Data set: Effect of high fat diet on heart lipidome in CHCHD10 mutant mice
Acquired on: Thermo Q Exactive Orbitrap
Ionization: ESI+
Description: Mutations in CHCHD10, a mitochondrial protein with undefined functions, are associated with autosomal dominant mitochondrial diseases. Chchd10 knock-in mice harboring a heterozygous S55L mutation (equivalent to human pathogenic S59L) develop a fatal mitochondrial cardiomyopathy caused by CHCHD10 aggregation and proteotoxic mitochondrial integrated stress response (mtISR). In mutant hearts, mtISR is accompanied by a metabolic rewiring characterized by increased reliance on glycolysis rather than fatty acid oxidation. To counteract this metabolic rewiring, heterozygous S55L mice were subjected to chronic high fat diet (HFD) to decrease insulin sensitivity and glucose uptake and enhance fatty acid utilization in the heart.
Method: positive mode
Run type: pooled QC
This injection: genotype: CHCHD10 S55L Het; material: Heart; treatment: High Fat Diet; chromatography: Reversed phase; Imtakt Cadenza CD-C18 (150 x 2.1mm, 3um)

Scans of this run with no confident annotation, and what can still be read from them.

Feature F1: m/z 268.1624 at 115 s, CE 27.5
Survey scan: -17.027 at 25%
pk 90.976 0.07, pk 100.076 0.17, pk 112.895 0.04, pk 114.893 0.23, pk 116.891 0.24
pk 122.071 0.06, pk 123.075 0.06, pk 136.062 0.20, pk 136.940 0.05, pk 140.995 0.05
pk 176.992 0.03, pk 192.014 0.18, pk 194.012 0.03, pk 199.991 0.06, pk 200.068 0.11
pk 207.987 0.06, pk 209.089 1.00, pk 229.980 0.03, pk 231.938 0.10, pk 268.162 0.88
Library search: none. Formula: undetermined. Precursor loses C3H9N to 209.089. Small ions: 100.076 C5H10NO+.

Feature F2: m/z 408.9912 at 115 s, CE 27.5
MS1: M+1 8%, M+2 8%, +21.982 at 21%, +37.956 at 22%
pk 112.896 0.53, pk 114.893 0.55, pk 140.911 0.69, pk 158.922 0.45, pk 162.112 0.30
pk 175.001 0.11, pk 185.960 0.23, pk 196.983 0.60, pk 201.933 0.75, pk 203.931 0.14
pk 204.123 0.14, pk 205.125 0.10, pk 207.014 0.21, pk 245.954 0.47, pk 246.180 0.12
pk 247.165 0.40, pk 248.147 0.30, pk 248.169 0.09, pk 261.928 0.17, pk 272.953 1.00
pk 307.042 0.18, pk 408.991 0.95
Best ion formula, uncertain: C10H12KN4NaO8P+. Another ion of the same compound would help confirm this.

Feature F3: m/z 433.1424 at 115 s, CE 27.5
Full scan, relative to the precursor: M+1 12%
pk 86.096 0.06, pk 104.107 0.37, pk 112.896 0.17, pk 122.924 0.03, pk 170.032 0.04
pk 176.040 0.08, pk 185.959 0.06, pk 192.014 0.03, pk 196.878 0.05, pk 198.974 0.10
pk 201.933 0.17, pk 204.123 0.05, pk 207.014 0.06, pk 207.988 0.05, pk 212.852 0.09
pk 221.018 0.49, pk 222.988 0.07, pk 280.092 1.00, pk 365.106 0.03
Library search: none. Formula: undetermined. Small ions: 104.107 C5H14NO+, 86.096 C5H12N+.

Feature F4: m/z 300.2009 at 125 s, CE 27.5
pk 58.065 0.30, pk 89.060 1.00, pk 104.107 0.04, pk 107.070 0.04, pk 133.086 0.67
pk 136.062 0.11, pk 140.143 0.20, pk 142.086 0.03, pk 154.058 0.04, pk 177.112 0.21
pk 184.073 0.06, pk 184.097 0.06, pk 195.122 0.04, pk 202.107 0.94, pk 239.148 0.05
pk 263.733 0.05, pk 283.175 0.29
Best ion formula, uncertain: C12H30NO7+. Confidence 0.70. The spectrum may be mixed.
Fragment ions: 89.060: C4H9O2+; 133.086: C6H13O3+; 184.097: C9H14NO3+; 202.107: C9H16NO4+ loss of C3H14O3; 239.148: C10H23O6+ loss of C2H7NO; 283.175: C12H27O7+ loss of NH3

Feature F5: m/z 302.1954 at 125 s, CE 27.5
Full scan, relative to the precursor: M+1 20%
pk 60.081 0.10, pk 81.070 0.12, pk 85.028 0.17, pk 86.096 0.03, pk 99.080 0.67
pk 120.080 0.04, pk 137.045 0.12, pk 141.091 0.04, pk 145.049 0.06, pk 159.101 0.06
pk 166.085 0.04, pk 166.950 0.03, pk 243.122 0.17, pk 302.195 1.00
Likely formula C15H27NO5 ([M+H]+, ion C15H28NO5+). Class: Fatty Acyls. Confidence 0.83.
Fragment ions: 60.081: C3H10N+; 81.070: C6H9+; 85.028: C4H5O2+; 99.080: C6H11O+; 120.080: C8H10N+; 141.091: C8H13O2+; 145.049: C6H9O4+; 159.101: C8H15O3+; 166.085: C9H12NO2+; 243.122: C12H19O5+ loss of C3H9N; 302.195: precursor

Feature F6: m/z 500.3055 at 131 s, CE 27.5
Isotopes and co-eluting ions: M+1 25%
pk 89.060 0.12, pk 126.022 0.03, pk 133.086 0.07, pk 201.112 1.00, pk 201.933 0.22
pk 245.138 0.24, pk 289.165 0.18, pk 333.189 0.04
Likely formula C22H42O11 ([M+NH4]+, ion C22H46NO11+). Confidence 0.87.
Fragment ions: 89.060: C4H9O2+; 133.086: C6H13O3+; 201.112: C10H17O4+; 245.138: C12H21O5+

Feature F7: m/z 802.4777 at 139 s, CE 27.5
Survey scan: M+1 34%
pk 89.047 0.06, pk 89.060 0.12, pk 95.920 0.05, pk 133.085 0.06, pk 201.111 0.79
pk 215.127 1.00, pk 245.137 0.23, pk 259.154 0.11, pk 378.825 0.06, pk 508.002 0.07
Likely formula C37H68O17 ([M+NH4]+, ion C37H72NO17+). Class: Carboxylic acids and derivatives. Confidence 0.77.
Structure candidates for C37H68O17 [M+NH4]+, most likely first: O=C(O)CCCCCCCC(=O)OCCOCCOCCOCCOCCOCCOCCOCCOCCOCCOC(=O)CCCCCCC(=O)O (in silico) 20%; something else 80%
Fragment ions: 89.060: C4H9O2+; 133.085: C6H13O3+; 201.111: C10H17O4+; 215.127: C11H19O4+; 259.154: C13H23O5+

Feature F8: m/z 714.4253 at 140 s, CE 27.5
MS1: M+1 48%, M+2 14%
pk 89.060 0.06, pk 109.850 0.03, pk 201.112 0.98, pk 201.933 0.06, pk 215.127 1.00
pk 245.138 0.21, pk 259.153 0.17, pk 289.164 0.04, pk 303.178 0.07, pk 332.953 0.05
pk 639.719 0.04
Likely formula C33H60O15 ([M+NH4]+, ion C33H64NO15+). Confidence 0.79.
Structure candidates for C33H60O15 [M+NH4]+, most likely first: O=C(O)CCCCCCCC(=O)OCCOCCOCCOCCOCCOCCOCCOCCOC(=O)CCCCCCC(=O)O (in silico) 17%; something else 83%
Fragment ions: 89.060: C4H9O2+; 201.112: C10H17O4+; 215.127: C11H19O4+; 245.138: C12H21O5+; 289.164: C14H25O6+

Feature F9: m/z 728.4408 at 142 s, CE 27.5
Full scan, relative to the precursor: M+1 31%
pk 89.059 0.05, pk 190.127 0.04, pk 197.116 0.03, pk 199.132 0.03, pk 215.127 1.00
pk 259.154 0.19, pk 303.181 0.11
Likely formula C34H62O15 ([M+NH4]+, ion C34H66NO15+). Confidence 0.76.
Structure candidates for C34H62O15 [M+NH4]+, most likely first: O=C(O)CCCCCCCC(=O)OCCOCCOCCOCCOCCOCCOCCOCCOC(=O)CCCCCCCC(=O)O (in silico) 15%; something else 85%
Fragment ions: 89.059: C4H9O2+; 215.127: C11H19O4+; 259.154: C13H23O5+

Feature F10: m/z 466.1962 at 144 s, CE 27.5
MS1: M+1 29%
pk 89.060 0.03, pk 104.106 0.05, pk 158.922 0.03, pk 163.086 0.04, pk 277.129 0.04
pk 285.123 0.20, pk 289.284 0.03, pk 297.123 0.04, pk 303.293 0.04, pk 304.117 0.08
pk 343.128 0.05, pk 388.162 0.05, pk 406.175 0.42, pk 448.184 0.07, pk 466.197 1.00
Best ion formula, uncertain: C25H28N3O6+. Confidence 0.88.
Structure candidates for C25H27N3O6 [M+H]+, most likely first: Uroerythrin, C=CC1=C(C)C(=O)N=C1C=c1[nH]c(=Cc2[nH]c(O)c(C)c2CCC(=O)O)c(CCC(=O)O)c1C 29%; C=CC1=C(C)C(=O)NC1=Cc1[nH]c(C=C2NC(=O)C(C)=C2CCC(=O)O)c(CCC(=O)O)c1C 13%; C=CC1=C(C)C(=Cc2[nH]c(C=C3NC(=O)C(C)=C3CCC(=O)O)c(CCC(=O)O)c2C)NC1=O 13%; C=CC1=C(C)C(C=c2[nH]c(=Cc3[nH]c(O)c(C)c3CCC(=O)O)c(CCC(=O)O)c2C)=NC1=O 8%; something else 37%
Fragment ions: 104.106: C5H14NO+; 163.086: C9H11N2O+; 285.123: C16H17N2O3+; 297.123: C17H17N2O3+; 304.117: C16H18NO5+; 343.128: C18H19N2O5+; 388.162: C20H24N2O6+•; 406.175: C23H24N3O4+ loss of C2H4O2; 466.197: precursor

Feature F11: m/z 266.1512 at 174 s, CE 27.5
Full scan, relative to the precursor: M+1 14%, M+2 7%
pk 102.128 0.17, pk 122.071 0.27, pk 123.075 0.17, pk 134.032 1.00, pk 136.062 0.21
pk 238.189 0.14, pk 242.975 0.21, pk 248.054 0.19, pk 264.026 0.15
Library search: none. Formula: undetermined. Small ions: 122.071 C6H8N3+, 102.128 C6H16N+.

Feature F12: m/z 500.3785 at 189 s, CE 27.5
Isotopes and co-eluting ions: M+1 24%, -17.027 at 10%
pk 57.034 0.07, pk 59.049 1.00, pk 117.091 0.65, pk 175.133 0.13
Likely PPG (8), CC(O)COC(C)COC(C)COC(C)COC(C)COC(C)COC(C)COC(C)CO (C24H50O9, [M+NH4]+). Class: Organooxygen compounds. Confidence 0.72.
Structure candidates for C24H50O9 [M+NH4]+, most likely first: PPG (8), CC(O)COC(C)COC(C)COC(C)COC(C)COC(C)COC(C)COC(C)CO 72%; CC(O)COC(C)COC(C)COC(C)COCC(C)OCC(C)OCC(C)OCC(C)O 6%; something else 22%
Fragment ions: 57.034: C3H5O+; 59.049: C3H7O+; 117.091: C6H13O2+; 175.133: C9H19O3+

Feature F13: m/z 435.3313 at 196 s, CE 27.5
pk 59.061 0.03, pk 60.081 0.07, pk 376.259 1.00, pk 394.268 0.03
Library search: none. Formula candidates: C24H43N4O3+ 0.29. Precursor loses C3H9N to 376.259. Small ions: 60.081 C3H10N+.

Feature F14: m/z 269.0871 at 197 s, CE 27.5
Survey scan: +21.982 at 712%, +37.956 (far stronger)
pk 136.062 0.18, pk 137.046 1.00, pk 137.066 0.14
[M+H]+ of C10H12N4O5; probably Inosine, O=c1nc[nH]c2c1ncn2C1OC(CO)C(O)C1O or a near isomer. Class: Purine nucleosides. Confidence 0.81.
Structure candidates for C10H12N4O5 [M+H]+, most likely first: Inosine, O=c1nc[nH]c2c1ncn2C1OC(CO)C(O)C1O 39%; Allopurinol riboside, OCC1OC(n2ncc3c(O)ncnc32)C(O)C1O 12%; something else 49%
Fragment ions: 137.046: C5H5N4O+

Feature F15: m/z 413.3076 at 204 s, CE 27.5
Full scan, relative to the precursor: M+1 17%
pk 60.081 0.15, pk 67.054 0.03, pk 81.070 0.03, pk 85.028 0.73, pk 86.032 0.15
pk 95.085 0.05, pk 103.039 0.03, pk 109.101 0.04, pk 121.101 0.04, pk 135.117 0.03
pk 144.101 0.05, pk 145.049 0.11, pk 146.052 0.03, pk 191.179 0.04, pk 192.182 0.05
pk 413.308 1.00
A weak lead: CAR 16:2;O, C23H41NO5, [M+H]+. The selected precursor is its M+1 isotope peak. Confidence 0.73.

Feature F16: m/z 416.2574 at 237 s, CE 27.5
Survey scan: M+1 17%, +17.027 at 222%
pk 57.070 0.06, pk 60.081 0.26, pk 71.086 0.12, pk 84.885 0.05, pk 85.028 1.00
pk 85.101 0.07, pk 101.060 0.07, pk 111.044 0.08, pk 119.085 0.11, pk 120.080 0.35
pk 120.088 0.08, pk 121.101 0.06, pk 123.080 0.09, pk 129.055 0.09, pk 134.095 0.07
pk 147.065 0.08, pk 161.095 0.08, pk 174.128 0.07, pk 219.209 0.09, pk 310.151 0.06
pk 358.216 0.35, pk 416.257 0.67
[M+H]+ of C28H33NO2; best candidate, uncertain: Metapristone, CC#CC1(O)CCC2C3CCC4=CC(=O)CCC4=C3C(c3ccc(NC)cc3)CC21C. Class: Steroids and steroid derivatives. A better scan would help confirm this. Confidence 0.60.
Structure candidates for C28H33NO2 [M+H]+, most likely first: Metapristone, CC#CC1(O)CCC2C3CCC4=CC(=O)CCC4=C3C(c3ccc(NC)cc3)CC21C 60%; something else 40%
Fragment ions: 57.070: C4H9+; 60.081: C3H10N+; 71.086: C5H11+; 85.028: C4H5O2+; 85.101: C6H13+; 101.060: C5H9O2+; 111.044: C6H7O2+; 119.085: C9H11+; 120.080: C8H10N+; 121.101: C9H13+; 123.080: C8H11O+; 134.095: C9H12N+; 161.095: C11H13O+; 174.128: C12H16N+; 358.216: C25H28NO+ loss of C3H6O; 416.257: precursor

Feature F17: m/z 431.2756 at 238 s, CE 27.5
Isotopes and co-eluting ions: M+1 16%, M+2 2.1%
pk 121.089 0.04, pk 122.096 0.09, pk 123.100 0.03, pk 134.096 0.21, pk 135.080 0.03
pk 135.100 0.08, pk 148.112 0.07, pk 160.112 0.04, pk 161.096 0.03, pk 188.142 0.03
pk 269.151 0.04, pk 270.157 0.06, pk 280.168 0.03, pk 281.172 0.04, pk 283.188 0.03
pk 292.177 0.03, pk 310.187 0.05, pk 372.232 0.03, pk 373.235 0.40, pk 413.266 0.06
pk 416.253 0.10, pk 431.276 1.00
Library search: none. Formula: undetermined. Precursor loses H2O to 413.266. Small ions: 160.112 C11H14N+, 148.112 C10H14N+, 135.080 C9H11O+, 134.096 C9H12N+, 122.096 C8H12N+.

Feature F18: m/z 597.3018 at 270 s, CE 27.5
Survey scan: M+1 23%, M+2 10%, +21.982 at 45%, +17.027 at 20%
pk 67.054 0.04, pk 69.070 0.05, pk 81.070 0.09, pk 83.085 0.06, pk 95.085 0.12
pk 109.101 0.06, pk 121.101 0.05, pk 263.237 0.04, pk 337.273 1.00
Likely the lipid LPI 18:2 (C27H49O12P, [M+H]+). Confidence 0.72.
Fragment ions: 67.054: C5H7+; 69.070: C5H9+; 81.070: C6H9+; 83.085: C6H11+; 95.085: C7H11+; 109.101: C8H13+; 121.101: C9H13+; 263.237: C18H31O+; 337.273: C21H37O3+

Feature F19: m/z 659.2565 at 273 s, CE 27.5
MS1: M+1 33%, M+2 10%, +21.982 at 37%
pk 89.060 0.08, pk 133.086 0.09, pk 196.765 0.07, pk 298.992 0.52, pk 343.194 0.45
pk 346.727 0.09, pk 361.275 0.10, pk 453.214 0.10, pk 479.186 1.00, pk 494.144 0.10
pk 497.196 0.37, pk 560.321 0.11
Best ion formula, uncertain: C29H49KO12P+. Another ion of the same compound would help confirm this.

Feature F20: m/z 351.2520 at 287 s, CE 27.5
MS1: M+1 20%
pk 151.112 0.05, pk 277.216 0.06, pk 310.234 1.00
Best ion formula, uncertain: C21H35O4+. This spectrum alone may not be enough to confirm it. Some main peaks are unassigned, so the spectrum may be mixed.

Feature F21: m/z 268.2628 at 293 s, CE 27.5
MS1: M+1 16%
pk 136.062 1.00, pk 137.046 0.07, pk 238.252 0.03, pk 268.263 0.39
Best ion formula, uncertain: C17H34NO+. This spectrum alone may not be enough to confirm it. Some main peaks are unassigned, so the spectrum may be mixed.

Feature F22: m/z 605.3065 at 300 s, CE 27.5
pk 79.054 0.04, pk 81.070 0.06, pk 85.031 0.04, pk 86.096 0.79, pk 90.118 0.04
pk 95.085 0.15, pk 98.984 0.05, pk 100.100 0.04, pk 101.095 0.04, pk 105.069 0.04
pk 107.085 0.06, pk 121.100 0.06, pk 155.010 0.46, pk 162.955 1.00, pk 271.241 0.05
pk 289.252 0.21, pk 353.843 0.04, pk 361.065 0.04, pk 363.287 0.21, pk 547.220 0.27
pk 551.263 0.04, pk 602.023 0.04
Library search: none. Formula: undetermined. Small ions: 121.100 C9H13+, 107.085 C8H11+, 95.085 C7H11+, 86.096 C5H12N+, 81.070 C6H9+.
